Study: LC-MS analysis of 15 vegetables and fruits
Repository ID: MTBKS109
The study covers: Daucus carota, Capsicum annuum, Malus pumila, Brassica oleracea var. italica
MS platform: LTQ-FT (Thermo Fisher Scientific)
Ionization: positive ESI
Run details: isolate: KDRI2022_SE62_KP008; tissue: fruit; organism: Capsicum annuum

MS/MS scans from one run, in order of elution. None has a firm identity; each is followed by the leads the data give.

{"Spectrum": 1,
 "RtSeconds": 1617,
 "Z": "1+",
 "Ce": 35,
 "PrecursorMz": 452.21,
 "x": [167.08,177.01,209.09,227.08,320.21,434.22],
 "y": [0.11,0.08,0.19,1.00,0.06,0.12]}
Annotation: Ion formula probably C19H34NO11+. This spectrum alone may not be enough to confirm it.

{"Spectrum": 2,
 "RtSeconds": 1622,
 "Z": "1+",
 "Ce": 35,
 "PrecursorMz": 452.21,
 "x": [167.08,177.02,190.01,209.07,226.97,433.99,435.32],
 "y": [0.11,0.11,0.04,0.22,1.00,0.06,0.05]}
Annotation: Ion formula probably C19H34NO11+. This spectrum alone may not be enough to confirm it.

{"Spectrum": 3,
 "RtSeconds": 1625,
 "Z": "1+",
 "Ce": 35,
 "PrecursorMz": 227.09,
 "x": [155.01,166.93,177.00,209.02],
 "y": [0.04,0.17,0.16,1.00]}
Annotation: Ion formula probably C11H15O5+. This spectrum alone may not be enough to confirm it.

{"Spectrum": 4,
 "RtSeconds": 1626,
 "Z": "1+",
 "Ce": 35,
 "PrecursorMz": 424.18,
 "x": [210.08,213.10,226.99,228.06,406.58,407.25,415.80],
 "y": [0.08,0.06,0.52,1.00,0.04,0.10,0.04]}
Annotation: Ion formula probably C17H30NO11+. This spectrum alone may not be enough to confirm it.

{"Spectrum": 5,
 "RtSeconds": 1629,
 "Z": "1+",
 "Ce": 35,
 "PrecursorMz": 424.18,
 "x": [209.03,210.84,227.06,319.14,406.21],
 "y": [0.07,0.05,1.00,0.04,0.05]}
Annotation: Ion formula probably C17H30NO11+. This spectrum alone may not be enough to confirm it.

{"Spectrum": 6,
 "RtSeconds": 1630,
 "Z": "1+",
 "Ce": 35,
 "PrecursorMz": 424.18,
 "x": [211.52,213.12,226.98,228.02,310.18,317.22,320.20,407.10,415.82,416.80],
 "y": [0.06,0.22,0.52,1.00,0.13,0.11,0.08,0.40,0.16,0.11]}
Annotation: Ion formula probably C17H30NO11+. This spectrum alone may not be enough to confirm it.

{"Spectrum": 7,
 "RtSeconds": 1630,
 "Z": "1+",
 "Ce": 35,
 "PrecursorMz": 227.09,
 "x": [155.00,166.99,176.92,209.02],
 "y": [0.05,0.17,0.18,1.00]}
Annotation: Ion formula probably C11H15O5+. This spectrum alone may not be enough to confirm it.

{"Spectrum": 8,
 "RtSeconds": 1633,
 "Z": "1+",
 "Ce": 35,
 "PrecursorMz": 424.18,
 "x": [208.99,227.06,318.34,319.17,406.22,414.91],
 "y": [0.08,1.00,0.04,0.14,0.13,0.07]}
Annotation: Ion formula probably C17H30NO11+. This spectrum alone may not be enough to confirm it.
Possible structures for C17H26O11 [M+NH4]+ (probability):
COc1cc(C(O)C(O)CO)cc(OC)c1OC1OC(CO)C(O)C(O)C1O, p=0.11
COc1cc(C(O)C(CO)OC2OC(CO)C(O)C(O)C2O)cc(OC)c1O, p=0.09
COc1cc(C(OC2OC(CO)C(O)C(O)C2O)C(O)CO)cc(OC)c1O, p=0.09
other, p=0.71

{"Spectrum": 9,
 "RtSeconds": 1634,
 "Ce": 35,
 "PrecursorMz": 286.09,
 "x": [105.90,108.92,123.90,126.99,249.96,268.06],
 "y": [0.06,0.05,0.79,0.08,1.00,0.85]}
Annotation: Ion formula probably C12H16NO7+. This spectrum alone may not be enough to confirm it.

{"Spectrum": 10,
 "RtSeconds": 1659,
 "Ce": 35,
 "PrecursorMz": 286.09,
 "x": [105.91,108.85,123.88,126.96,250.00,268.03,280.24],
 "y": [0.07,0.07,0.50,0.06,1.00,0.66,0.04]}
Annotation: Ion formula probably C12H16NO7+. This spectrum alone may not be enough to confirm it.

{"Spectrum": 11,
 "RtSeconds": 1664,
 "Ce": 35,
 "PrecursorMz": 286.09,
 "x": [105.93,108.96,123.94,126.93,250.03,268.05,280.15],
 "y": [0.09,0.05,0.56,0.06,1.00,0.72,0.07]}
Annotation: Ion formula probably C12H16NO7+. This spectrum alone may not be enough to confirm it.

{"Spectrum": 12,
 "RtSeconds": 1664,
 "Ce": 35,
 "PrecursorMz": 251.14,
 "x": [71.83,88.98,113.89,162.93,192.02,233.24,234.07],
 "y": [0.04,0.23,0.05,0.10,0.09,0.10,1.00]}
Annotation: Ion formula probably C13H19N2O3+. This spectrum alone may not be enough to confirm it.

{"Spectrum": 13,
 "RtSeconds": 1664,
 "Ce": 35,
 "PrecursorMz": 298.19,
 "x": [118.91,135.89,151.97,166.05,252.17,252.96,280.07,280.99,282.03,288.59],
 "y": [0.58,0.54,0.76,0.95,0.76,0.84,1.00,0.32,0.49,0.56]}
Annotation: Ion formula probably C12H28NO7+. This spectrum alone may not be enough to confirm it.

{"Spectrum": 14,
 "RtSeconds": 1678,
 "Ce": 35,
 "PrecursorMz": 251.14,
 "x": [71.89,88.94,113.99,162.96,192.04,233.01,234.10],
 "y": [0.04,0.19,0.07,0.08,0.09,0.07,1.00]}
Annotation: Ion formula probably C13H19N2O3+. This spectrum alone may not be enough to confirm it.

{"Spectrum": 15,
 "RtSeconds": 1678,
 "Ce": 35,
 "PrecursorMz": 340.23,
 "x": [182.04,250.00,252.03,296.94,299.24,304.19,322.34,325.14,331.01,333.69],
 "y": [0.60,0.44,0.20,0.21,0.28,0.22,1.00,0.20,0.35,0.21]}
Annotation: Ion formula probably C15H34NO7+. This spectrum alone may not be enough to confirm it.

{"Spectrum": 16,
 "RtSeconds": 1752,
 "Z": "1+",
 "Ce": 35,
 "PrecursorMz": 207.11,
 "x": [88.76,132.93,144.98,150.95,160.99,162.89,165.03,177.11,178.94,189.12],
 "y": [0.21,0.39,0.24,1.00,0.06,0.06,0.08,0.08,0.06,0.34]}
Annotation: Ion formula probably C11H15N2O2+. This spectrum alone may not be enough to confirm it.

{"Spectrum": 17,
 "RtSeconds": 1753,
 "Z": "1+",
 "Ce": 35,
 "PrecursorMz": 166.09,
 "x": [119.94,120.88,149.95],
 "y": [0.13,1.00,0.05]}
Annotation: Ion formula probably C9H12NO2+. This spectrum alone may not be enough to confirm it.

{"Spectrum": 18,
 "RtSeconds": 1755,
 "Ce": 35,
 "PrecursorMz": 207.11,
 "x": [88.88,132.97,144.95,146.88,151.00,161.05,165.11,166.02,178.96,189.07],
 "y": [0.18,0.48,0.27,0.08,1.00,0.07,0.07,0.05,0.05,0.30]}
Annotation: Ion formula probably C11H15N2O2+. This spectrum alone may not be enough to confirm it.

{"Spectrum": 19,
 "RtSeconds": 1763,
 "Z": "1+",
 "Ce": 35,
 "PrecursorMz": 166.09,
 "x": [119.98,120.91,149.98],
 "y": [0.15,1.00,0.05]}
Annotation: Ion formula probably C9H12NO2+. This spectrum alone may not be enough to confirm it.

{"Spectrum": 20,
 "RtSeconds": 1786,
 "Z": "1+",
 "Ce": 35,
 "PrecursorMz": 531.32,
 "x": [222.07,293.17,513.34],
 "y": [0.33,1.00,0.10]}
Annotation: Ion formula probably C28H43N4O6+. This spectrum alone may not be enough to confirm it.
Possible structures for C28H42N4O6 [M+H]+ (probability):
Kukoamine A, O=C(CCc1ccc(O)c(O)c1)NCCCNCCCCNCCCNC(=O)CCc1ccc(O)c(O)c1, p=0.52
Kukoamine B, NCCCN(CCCCNCCCNC(=O)CCc1ccc(O)c(O)c1)C(=O)CCc1ccc(O)c(O)c1, p=0.15
other, p=0.33

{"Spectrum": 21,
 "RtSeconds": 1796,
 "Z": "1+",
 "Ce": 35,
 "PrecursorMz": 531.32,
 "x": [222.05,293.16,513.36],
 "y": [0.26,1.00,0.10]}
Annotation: Ion formula probably C28H43N4O6+. This spectrum alone may not be enough to confirm it.
Possible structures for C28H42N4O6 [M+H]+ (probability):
Kukoamine A, O=C(CCc1ccc(O)c(O)c1)NCCCNCCCCNCCCNC(=O)CCc1ccc(O)c(O)c1, p=0.39
Kukoamine B, NCCCN(CCCCNCCCNC(=O)CCc1ccc(O)c(O)c1)C(=O)CCc1ccc(O)c(O)c1, p=0.11
other, p=0.50

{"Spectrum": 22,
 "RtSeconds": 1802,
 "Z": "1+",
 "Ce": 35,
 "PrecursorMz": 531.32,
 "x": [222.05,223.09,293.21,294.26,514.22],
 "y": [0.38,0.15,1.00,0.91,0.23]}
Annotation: Ion formula probably C28H43N4O6+. This spectrum alone may not be enough to confirm it.
Possible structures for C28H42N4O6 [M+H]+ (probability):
Kukoamine A, O=C(CCc1ccc(O)c(O)c1)NCCCNCCCCNCCCNC(=O)CCc1ccc(O)c(O)c1, p=0.52
Kukoamine B, NCCCN(CCCCNCCCNC(=O)CCc1ccc(O)c(O)c1)C(=O)CCc1ccc(O)c(O)c1, p=0.15
other, p=0.33

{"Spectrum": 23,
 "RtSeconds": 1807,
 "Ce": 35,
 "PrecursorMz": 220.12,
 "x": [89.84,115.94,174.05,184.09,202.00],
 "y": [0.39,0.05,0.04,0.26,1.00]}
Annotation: Ion formula probably C9H18NO5+. This spectrum alone may not be enough to confirm it.

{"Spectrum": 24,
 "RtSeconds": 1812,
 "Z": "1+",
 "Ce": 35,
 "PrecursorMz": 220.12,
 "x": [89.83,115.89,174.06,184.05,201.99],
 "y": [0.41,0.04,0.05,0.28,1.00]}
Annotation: Ion formula probably C9H18NO5+. This spectrum alone may not be enough to confirm it.

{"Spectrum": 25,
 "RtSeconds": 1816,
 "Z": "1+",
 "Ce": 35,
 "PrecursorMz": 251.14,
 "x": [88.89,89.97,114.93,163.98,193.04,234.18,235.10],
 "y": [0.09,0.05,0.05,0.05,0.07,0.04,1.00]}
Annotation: Ion formula probably C13H19N2O3+. This spectrum alone may not be enough to confirm it.

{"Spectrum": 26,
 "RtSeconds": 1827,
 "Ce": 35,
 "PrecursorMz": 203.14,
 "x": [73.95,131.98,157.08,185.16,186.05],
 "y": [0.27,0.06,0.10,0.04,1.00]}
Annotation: Ion formula probably C9H19N2O3+. This spectrum alone may not be enough to confirm it.

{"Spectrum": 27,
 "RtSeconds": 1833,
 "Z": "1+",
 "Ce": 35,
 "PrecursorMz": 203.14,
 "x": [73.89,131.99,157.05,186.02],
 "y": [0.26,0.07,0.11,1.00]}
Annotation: Ion formula probably C9H19N2O3+. This spectrum alone may not be enough to confirm it.

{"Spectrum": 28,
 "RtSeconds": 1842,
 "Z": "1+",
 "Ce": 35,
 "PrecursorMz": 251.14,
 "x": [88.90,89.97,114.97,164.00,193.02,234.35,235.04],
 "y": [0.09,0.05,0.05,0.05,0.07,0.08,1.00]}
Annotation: Ion formula probably C13H19N2O3+. This spectrum alone may not be enough to confirm it.

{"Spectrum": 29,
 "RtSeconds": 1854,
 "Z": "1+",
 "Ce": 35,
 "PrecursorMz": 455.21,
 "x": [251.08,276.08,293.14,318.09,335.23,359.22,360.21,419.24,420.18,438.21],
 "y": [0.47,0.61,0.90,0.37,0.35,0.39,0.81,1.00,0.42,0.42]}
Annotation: Ion formula probably C20H31N4O8+. This spectrum alone may not be enough to confirm it.

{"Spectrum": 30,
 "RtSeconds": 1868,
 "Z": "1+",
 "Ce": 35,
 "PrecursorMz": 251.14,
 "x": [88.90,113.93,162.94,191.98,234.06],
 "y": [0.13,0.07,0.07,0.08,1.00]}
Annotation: Ion formula probably C13H19N2O3+. This spectrum alone may not be enough to confirm it.
